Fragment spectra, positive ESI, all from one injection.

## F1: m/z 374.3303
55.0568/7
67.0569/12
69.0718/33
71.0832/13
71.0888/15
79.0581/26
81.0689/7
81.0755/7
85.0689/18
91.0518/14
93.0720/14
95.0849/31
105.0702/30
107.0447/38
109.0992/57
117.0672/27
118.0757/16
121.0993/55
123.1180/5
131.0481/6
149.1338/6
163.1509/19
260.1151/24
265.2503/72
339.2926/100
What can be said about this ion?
Mass differences fit H2O + NH3 to 339.2926. By mass alone: 149.1338 C11H17+, 123.1180 C9H15+, 105.0702 C8H9+. tR 540 s.

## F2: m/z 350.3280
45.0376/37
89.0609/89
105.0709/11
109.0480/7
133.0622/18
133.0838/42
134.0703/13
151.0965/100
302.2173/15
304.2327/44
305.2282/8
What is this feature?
By mass alone: 105.0709 C8H9+, 89.0609 C4H9O2+. Possible markers: 89.0609 (polyethylene glycol unit). tR 506 s.

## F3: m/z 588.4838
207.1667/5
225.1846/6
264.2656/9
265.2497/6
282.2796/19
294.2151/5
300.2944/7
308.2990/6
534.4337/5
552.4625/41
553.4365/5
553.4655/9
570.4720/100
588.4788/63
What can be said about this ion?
Mass differences fit H2O to 570.4720, 2 H2O to 552.4625. tR 540 s.

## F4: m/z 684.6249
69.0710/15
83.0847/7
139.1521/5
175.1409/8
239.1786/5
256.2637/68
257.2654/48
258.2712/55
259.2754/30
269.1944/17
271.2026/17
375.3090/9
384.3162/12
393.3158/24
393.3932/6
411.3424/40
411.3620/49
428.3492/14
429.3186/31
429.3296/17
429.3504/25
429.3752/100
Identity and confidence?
By mass alone: 83.0847 C6H11+, 69.0710 C5H9+. tR 523 s.

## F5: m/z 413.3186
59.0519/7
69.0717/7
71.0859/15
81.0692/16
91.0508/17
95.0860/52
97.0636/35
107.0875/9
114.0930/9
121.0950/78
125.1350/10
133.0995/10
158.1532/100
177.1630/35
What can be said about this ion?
By mass alone: 95.0860 C7H11+, 71.0859 C5H11+. tR 525 s.

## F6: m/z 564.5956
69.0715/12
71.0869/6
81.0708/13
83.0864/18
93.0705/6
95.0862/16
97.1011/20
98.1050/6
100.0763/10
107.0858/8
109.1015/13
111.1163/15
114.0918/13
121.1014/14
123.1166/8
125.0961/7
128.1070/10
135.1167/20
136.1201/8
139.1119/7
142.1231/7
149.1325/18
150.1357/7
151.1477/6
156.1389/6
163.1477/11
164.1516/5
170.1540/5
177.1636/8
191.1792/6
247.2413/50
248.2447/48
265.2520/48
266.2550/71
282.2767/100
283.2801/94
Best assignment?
By mass alone: 149.1325 C11H17+, 121.1014 C9H13+, 111.1163 C8H15+, 109.1015 C8H13+, 107.0858 C8H11+, 97.1011 C7H13+, 95.0862 C7H11+, 93.0705 C7H9+, 83.0864 C6H11+, 81.0708 C6H9+, 71.0869 C5H11+. tR 531 s.

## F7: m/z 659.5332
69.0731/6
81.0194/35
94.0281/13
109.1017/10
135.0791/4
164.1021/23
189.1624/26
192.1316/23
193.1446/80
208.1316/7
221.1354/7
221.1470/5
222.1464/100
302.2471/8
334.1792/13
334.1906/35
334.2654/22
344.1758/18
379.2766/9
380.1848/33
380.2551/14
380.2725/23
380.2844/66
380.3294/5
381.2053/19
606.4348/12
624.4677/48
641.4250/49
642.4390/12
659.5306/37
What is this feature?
Tentative composition C38H72N2NaO5+. This ion alone may not settle the call. tR 512 s.
Annotated peaks: 659.5306: precursor; 380.3294: C25H43NNa+; 222.1464: C11H21NNaO2+; 208.1316: C10H19NNaO2+; 193.1446: C9H21O4+; 135.0791: C7H12NaO+; 109.1017: C8H13+; 94.0281: C5H4NO+; 81.0194: CH5O4+

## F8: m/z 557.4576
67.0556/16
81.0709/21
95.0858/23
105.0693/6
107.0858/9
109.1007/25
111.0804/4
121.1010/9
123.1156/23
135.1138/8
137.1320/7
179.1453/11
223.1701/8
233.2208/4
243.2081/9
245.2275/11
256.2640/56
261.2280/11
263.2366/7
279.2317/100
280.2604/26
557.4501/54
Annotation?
The ion at 279.2317 would be the monomer if this is a proton-bound dimer. By mass alone: 107.0858 C8H11+, 95.0858 C7H11+, 81.0709 C6H9+, 67.0556 C5H7+. tR 509 s.

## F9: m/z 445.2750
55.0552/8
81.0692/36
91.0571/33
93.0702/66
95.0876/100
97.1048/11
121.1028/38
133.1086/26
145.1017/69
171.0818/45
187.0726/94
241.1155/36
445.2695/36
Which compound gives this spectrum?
By mass alone: 145.1017 C11H13+, 93.0702 C7H9+, 55.0552 C4H7+. tR 517 s.

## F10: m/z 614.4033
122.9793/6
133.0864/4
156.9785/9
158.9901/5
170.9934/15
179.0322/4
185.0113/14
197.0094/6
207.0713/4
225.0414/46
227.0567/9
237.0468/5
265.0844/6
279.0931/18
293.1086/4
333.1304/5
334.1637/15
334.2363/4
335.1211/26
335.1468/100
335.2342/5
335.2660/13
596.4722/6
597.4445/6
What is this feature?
Tentative formulas, best first: C29H61NO10P+ 0.15. tR 509 s.

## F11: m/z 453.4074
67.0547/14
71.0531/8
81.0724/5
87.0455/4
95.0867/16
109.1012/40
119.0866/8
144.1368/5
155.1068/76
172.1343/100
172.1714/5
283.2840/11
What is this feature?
By mass alone: 172.1714 C10H22NO+, 119.0866 C9H11+, 109.1012 C8H13+, 95.0867 C7H11+, 67.0547 C5H7+. Tentative formulas, best first: C27H53N2O3+ 0.21. tR 536 s.

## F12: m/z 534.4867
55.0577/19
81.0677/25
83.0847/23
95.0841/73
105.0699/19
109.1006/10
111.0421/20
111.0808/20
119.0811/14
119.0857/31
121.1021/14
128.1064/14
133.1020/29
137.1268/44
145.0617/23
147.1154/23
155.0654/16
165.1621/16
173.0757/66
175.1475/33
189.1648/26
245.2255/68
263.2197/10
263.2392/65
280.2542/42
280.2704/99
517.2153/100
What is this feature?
By mass alone: 133.1020 C10H13+, 121.1021 C9H13+, 119.0857 C9H11+, 119.0811 C4H11N2O2+, 105.0699 C8H9+, 83.0847 C6H11+. tR 513 s.

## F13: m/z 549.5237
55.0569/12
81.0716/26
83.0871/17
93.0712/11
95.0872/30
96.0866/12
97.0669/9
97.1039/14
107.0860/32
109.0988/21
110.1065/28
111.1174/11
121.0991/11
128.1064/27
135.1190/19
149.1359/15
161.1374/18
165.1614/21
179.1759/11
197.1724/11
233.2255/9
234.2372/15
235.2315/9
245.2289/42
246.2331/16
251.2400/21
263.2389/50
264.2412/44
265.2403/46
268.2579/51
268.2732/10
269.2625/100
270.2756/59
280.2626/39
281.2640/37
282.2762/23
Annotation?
By mass alone: 111.1174 C8H15+, 107.0860 C8H11+, 93.0712 C7H9+. tR 509 s.

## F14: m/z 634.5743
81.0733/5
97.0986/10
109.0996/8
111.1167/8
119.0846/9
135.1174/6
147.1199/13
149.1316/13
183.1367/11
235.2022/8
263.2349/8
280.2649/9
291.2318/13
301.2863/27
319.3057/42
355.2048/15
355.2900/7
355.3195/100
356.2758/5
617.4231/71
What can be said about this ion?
By mass alone: 135.1174 C10H15+, 111.1167 C8H15+. tR 502 s.

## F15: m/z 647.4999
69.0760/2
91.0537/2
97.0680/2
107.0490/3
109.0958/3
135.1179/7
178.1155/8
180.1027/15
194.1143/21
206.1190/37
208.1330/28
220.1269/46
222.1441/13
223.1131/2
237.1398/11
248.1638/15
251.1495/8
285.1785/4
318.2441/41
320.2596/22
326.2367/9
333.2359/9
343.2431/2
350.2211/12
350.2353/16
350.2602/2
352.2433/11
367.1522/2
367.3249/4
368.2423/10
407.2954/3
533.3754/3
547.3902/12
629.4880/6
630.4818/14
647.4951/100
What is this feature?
Mass differences fit H2O to 629.4880. By mass alone: 135.1179 C10H15+. tR 512 s.

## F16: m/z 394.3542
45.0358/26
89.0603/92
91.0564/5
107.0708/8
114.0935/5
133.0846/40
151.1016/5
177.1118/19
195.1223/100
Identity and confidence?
Tentatively 2-[2-[2-(2-tridecoxyethoxy)ethoxy]ethoxy]ethanol, CCCCCCCCCCCCCOCCOCCOCCOCCO or a related isomer (C21H44O5, [M+NH4]+). tR 504 s.
Annotated peaks: 195.1223: C8H19O5+ (loss of C13H29N); 107.0708: C4H11O3+
Structure candidates for C21H44O5 [M+NH4]+, most likely first: 2-[2-[2-(2-tridecoxyethoxy)ethoxy]ethoxy]ethanol, CCCCCCCCCCCCCOCCOCCOCCOCCO (62%); other (38%)

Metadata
Source given for the study: unidentified soil organisms
Acquired on: TripleTOF 5600
Sample: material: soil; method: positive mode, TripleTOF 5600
Dataset: Nitrogen deposition soil samples
Repository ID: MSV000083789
